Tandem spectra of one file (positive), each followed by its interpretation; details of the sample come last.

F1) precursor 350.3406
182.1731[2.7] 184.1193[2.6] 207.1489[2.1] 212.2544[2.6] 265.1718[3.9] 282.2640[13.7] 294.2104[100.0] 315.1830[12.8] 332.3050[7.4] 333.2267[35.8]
Ion formula C23H44NO+; adduct and structure open. This scan alone may not settle the call. Some main peaks are unassigned, so the spectrum may be mixed. Retention time: 31.9 min.

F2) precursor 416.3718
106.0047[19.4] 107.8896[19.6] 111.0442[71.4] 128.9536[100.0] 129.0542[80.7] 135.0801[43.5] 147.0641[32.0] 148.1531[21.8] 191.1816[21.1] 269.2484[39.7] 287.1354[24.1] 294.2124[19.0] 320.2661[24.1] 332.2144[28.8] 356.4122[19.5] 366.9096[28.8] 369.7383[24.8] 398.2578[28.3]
Tentative composition C24H50NO4+. Retention time: 32.1 min.

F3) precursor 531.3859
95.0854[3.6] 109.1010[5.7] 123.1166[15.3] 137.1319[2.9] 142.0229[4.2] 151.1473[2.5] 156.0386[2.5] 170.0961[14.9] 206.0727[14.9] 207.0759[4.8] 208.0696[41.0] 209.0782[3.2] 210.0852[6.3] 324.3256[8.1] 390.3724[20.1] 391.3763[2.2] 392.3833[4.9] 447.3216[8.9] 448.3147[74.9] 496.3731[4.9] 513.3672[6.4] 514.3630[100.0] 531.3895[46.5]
By mass alone: 170.0961 C12H12N+, 123.1166 C9H15+, 109.1010 C8H13+. Candidate ion formulas, none certain: C28H52N4NaO4+ 0.13. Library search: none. Retention time: 31.8 min.

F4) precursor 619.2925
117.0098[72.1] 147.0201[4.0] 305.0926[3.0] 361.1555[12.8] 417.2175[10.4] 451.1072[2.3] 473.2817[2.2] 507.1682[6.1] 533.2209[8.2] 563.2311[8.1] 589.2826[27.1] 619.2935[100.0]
Neutral losses: CH2O to 589.2826, C4H8 to 563.2311. Candidate ion formulas, none certain: C33H49O7P2+ 0.22. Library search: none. Retention time: 32.3 min.

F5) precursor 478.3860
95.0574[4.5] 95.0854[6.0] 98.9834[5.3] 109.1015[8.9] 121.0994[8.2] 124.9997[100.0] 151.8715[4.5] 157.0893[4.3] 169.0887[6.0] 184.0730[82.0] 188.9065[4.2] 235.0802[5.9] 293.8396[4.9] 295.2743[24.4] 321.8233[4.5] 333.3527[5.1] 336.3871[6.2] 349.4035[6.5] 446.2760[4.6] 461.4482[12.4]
By mass alone: 109.1015 C8H13+, 95.0854 C7H11+. No confident formula. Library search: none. Retention time: 31.4 min.

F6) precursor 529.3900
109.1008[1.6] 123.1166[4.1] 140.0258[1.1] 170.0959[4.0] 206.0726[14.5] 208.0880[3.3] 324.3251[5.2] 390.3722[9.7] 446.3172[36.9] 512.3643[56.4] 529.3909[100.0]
Neutral losses: NH3 to 512.3643. By mass alone: 170.0959 C12H12N+, 123.1166 C9H15+. Candidate ion formulas, none certain: C33H54ClN2O+ 0.41. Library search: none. Retention time: 31.6 min.

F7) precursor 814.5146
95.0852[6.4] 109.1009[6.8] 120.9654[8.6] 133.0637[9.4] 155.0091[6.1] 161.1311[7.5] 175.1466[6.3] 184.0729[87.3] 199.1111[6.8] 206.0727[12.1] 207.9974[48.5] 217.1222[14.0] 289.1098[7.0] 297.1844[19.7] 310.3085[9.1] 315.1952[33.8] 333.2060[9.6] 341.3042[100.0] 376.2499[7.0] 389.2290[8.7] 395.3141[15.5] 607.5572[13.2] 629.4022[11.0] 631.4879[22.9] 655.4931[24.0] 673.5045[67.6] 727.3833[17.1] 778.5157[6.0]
By mass alone: 109.1009 C8H13+, 95.0852 C7H11+. No confident formula. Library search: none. Retention time: 31.4 min.

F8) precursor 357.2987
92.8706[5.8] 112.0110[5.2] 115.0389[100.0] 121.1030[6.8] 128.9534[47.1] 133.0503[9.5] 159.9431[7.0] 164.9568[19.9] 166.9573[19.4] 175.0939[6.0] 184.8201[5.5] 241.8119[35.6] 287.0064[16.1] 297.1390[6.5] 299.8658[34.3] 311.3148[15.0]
C21H41O4+; most likely C21H40O4 as [M+H]+. No structure assigned. Some main peaks are unassigned, so the spectrum may be mixed. Retention time: 31.8 min.

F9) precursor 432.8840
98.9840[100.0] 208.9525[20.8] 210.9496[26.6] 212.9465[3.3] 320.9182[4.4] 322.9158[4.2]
Likely inorganic or metal-containing ion. Estimated probability 0.80. Retention time: 31.8 min.

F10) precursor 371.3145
98.0965[7.7] 101.0595[48.9][C5H9O2+] 102.0628[12.7] 111.0438[100.0][C6H7O2+] 112.0471[31.7] 116.1066[26.7] 116.9677[6.0] 125.9199[2.0] 128.9531[5.2] 129.0542[81.6][C6H9O3+] 130.0575[32.3] 147.0648[14.8][C6H11O4+] 148.0683[6.0] 195.0349[9.4] 196.0384[8.7] 250.2356[2.1] 283.2618[8.8][C18H35O2+ (loss of C4H8O2)] 297.2783[6.0][C19H37O2+ (loss of C3H6O2)] 354.3705[7.5] 359.7815[2.2]
Tentatively Di(2-ethylhexyl) adipate, CCCCC(CC)COC(=O)CCCCC(=O)OCC(CC)CCCC (C22H42O4, [M+H]+). Class: Fatty Acyls. Estimated probability 0.70. Retention time: 32.2 min.
Candidates for C22H42O4 [M+H]+, with the chance of each: Di(2-ethylhexyl) adipate, CCCCC(CC)COC(=O)CCCCC(=O)OCC(CC)CCCC, p=70%; Dioctyl adipate, CCCCCCCCOC(=O)CCCCC(=O)OCCCCCCCC, p=8%; none of these, p=22%

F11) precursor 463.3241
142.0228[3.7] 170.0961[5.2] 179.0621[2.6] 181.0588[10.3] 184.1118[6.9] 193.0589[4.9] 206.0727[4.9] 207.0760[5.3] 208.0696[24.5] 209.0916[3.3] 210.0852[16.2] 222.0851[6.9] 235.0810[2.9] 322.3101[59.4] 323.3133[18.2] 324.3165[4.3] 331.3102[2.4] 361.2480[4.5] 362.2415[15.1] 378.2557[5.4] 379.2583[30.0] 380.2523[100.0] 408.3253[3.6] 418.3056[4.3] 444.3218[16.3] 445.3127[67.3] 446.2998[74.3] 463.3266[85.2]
Neutral losses: NH3 to 446.2998. By mass alone: 170.0961 C12H12N+. Candidate ion formulas, none certain: C23H44N4NaO4+ 0.48. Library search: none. Retention time: 32.5 min.

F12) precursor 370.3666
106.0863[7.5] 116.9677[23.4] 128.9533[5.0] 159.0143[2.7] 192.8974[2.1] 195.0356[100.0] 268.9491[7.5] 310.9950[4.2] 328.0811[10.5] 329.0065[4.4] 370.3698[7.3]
Tentative composition C23H48NO2+. This scan alone may not settle the call. Some main peaks are unassigned, so the spectrum may be mixed. Retention time: 31.6 min.

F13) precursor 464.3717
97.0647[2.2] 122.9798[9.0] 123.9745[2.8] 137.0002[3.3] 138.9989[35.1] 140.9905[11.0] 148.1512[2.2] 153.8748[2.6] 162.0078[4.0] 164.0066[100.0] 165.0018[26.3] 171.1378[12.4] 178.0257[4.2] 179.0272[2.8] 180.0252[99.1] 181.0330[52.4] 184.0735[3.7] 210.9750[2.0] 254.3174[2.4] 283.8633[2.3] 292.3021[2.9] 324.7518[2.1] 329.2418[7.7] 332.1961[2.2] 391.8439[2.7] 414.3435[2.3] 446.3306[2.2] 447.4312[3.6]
Tentative composition C28H50NO4+. This scan alone may not settle the call. Some main peaks are unassigned, so the spectrum may be mixed. Retention time: 31.3 min.

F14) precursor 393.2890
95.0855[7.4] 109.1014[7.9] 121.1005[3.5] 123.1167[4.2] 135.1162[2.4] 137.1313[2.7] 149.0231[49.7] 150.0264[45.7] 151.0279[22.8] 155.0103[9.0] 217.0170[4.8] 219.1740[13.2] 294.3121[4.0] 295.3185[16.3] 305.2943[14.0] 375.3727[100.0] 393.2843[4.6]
By mass alone: 109.1014 C8H13+, 95.0855 C7H11+. No confident formula. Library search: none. Retention time: 31.3 min.

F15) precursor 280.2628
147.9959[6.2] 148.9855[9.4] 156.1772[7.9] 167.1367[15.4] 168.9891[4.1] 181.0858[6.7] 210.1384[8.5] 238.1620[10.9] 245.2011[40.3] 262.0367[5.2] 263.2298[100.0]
Ion formula C18H34NO+; adduct and structure open. This scan alone may not settle the call. Some main peaks are unassigned, so the spectrum may be mixed. Retention time: 32.5 min.

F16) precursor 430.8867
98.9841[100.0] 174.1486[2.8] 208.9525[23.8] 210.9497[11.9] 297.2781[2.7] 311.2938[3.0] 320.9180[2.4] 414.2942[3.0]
Likely inorganic or metal-containing ion. Estimated probability 0.80. Retention time: 31.8 min.

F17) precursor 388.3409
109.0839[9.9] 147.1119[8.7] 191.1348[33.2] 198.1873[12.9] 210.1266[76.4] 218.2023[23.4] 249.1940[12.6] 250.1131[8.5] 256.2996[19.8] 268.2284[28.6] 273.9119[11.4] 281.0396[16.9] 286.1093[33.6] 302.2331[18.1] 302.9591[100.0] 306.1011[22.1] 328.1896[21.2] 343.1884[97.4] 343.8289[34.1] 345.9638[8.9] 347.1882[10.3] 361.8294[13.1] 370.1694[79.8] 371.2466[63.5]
Neutral losses: C5H8O4 to 256.2996. By mass alone: 147.1119 C6H15N2O2+. No confident formula. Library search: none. Retention time: 32.6 min.

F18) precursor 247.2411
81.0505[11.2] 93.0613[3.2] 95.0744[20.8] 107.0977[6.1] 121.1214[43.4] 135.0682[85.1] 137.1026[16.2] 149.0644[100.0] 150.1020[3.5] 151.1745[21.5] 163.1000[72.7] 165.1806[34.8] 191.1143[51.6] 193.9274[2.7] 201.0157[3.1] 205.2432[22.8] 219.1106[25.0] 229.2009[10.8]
Ion formula C18H31+; adduct and structure open. This scan alone may not settle the call. Some main peaks are unassigned, so the spectrum may be mixed. Retention time: 31.7 min.

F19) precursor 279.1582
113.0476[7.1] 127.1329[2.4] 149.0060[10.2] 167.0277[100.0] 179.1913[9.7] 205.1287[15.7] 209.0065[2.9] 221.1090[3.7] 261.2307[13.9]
Ion formula C16H23O4+; adduct and structure open. This scan alone may not settle the call. Some main peaks are unassigned, so the spectrum may be mixed. Retention time: 31.4 min.

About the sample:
Organism: Mus musculus
Acquired on: LTQ Orbitrap Velos
Study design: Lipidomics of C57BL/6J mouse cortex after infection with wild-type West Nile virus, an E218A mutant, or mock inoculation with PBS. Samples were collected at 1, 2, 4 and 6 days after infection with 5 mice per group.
Run details: strain: C57BL/6J; extract: MPLEx chloroform/methanol, lipid phase; method: LC-MS/MS lipidomics, positive mode, C18 150 mm; treatment: wild-type West Nile virus; material: brain cortex; time: 4 days
Title: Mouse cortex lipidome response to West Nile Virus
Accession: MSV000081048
